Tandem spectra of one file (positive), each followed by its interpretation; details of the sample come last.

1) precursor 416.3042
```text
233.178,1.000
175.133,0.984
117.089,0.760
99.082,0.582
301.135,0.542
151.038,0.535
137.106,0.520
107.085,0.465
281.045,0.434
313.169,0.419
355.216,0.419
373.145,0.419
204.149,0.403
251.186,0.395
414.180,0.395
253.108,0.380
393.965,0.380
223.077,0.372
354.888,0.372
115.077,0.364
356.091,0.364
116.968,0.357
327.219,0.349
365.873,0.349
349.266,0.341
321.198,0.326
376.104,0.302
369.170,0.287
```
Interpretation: Low-mass fragments fit 107.085 C8H11+, 99.082 C6H11O+. Elutes at 6.4 min.

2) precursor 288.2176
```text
271.191,1.000 C15H27O4+ (loss of NH3)
272.195,0.220
288.218,0.101 C15H30NO4+ (precursor)
283.154,0.067
227.096,0.066
147.118,0.065
270.851,0.063
137.137,0.060
278.117,0.060
207.074,0.059
231.057,0.059
145.102,0.057 C11H13+ (loss of C4H17NO4)
271.251,0.056
229.022,0.053
267.034,0.050
163.151,0.048
153.019,0.047
271.143,0.047
223.119,0.046
285.042,0.041
245.170,0.040
107.089,0.039
273.998,0.034
273.196,0.028
183.130,0.023
242.993,0.023
274.340,0.023
283.126,0.023
```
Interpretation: Tentative composition C15H30NO4+. Elutes at 6.4 min.

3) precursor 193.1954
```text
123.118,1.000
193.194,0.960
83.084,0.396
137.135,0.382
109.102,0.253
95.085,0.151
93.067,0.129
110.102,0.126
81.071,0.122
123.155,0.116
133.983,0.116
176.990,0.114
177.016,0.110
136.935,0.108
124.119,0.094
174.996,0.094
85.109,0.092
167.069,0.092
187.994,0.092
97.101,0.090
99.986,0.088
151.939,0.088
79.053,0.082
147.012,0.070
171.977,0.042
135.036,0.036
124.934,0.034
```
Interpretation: The ion is C14H25+. Elutes at 6.4 min.

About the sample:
Organism listed for the study: Homo sapiens
MS platform: maXis
Preparation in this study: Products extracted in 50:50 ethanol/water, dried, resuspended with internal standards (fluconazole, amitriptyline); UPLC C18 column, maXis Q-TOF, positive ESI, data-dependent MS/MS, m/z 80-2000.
Material: personal beauty product
Method: UPLC-Q-TOF maXis positive mode
Title: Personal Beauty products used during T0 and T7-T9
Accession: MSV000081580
